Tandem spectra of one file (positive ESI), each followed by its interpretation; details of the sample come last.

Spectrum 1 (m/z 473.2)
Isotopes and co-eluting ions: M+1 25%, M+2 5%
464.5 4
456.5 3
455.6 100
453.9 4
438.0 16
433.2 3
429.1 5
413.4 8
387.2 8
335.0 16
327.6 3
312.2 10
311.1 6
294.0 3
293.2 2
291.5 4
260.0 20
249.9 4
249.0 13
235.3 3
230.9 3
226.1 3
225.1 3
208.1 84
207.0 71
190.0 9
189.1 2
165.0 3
Ion formula probably C22H33O11+. The call may need more than this one scan. RT 2539 s. Energy setting: 35.

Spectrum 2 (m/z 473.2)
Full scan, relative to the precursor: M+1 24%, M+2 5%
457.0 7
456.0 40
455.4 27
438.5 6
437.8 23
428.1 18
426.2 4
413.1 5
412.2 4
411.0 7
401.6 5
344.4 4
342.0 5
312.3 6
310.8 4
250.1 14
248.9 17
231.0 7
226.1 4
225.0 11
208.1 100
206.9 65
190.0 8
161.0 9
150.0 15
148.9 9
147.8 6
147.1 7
Ion formula probably C22H33O11+. The call may need more than this one scan. RT 2543 s. Energy setting: 35.

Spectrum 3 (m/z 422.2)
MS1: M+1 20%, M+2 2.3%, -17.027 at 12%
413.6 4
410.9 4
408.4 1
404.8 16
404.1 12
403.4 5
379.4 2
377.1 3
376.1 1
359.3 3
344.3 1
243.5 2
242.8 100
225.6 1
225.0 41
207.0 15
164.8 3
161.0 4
Ion formula probably C18H32NO10+. The call may need more than this one scan. RT 2548 s. Energy setting: 35.

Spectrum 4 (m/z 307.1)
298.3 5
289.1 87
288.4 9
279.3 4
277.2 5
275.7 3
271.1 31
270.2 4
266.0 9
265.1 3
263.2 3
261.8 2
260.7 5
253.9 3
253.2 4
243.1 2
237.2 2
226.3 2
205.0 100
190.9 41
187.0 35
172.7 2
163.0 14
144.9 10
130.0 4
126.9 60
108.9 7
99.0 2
Ion formula probably C12H19O9+. The call may need more than this one scan. RT 2578 s. Energy setting: 35.

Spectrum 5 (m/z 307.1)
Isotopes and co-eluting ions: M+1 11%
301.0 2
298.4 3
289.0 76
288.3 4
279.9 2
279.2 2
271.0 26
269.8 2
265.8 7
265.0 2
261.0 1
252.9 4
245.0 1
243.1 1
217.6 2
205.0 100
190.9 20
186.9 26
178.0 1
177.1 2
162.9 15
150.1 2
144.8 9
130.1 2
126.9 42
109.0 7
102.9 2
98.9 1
Ion formula probably C12H19O9+. The call may need more than this one scan. RT 2580 s. Energy setting: 35.

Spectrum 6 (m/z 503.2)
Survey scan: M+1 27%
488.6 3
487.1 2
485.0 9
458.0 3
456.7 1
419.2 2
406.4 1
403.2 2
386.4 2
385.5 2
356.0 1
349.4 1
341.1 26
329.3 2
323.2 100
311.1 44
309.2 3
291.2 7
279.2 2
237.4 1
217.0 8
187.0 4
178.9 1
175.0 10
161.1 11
Ion formula probably C26H31O10+. The call may need more than this one scan. RT 2598 s. Energy setting: 35.
Chance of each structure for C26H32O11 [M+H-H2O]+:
Dehydrodiconiferyl alcohol 4-O-beta-D-glucopyranoside, COc1cc(C2Oc3c(OC)cc(C=CCO)cc3C2CO)ccc1OC1OC(CO)C(O)C(O)C1O 36%
none of these 64%

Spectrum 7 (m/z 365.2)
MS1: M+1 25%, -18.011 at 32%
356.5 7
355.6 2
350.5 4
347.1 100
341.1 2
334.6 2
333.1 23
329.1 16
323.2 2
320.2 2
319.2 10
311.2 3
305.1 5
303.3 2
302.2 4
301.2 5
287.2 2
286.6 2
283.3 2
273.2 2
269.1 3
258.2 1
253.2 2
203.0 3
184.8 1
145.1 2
Ion formula probably C20H29O6+. The call may need more than this one scan. RT 2640 s. Energy setting: 35.

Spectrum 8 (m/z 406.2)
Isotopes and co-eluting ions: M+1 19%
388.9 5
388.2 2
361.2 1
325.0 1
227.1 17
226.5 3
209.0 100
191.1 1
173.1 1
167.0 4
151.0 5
Ion formula probably C19H36NO8+. The call may need more than this one scan. RT 2645 s. Energy setting: 35.

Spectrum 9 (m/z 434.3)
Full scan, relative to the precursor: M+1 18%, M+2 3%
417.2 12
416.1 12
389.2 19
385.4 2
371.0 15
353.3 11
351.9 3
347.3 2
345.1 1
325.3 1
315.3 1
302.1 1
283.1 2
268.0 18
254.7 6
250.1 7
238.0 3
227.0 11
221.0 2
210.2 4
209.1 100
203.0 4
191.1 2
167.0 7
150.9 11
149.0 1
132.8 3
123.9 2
Ion formula probably C21H40NO8+. The call may need more than this one scan. RT 2645 s. Energy setting: 35.

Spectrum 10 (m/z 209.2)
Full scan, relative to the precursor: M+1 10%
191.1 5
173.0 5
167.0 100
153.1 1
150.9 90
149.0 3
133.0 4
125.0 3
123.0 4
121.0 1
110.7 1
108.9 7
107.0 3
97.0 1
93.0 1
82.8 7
Ion formula probably C13H21O2+. The call may need more than this one scan. RT 2645 s. Energy setting: 35.

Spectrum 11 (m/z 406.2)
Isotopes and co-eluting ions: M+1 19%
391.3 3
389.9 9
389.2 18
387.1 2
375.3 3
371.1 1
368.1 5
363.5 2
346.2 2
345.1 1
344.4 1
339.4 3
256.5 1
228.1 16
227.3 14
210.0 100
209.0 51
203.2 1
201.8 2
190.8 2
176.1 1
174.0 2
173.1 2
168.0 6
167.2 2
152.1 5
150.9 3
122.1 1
Ion formula probably C19H36NO8+. The call may need more than this one scan. RT 2646 s. Energy setting: 35.

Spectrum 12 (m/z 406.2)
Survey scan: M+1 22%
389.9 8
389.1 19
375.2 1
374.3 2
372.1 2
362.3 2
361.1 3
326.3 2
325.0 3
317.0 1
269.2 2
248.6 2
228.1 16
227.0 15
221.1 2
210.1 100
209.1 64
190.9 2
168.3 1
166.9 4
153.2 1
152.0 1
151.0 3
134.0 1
Ion formula probably C19H36NO8+. The call may need more than this one scan. RT 2649 s. Energy setting: 35.

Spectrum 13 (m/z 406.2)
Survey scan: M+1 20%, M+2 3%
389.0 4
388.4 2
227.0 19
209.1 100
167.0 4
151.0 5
Ion formula probably C19H36NO8+. The call may need more than this one scan. RT 2653 s. Energy setting: 35.

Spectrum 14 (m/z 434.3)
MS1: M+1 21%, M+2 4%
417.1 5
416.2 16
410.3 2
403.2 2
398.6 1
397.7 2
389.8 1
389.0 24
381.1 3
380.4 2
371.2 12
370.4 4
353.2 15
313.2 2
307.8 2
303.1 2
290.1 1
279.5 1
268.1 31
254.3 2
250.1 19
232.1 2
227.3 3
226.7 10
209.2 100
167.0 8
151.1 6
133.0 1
Ion formula probably C21H40NO8+. The call may need more than this one scan. RT 2653 s. Energy setting: 35.

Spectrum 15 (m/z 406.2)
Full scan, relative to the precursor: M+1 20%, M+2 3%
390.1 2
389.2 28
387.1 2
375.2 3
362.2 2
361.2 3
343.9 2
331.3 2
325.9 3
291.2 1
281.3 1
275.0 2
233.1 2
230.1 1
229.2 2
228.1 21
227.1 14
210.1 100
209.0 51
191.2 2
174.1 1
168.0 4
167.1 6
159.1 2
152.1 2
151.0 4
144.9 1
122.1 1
Ion formula probably C19H36NO8+. The call may need more than this one scan. RT 2653 s. Energy setting: 35.

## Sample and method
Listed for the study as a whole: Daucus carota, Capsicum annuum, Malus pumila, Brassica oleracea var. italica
Instrument: LTQ-FT (Thermo Fisher Scientific)
Sample metadata: tissue: fruit; organism: Cucurbita maxima; isolate: KDRI2022_SE62_KP014
Dataset: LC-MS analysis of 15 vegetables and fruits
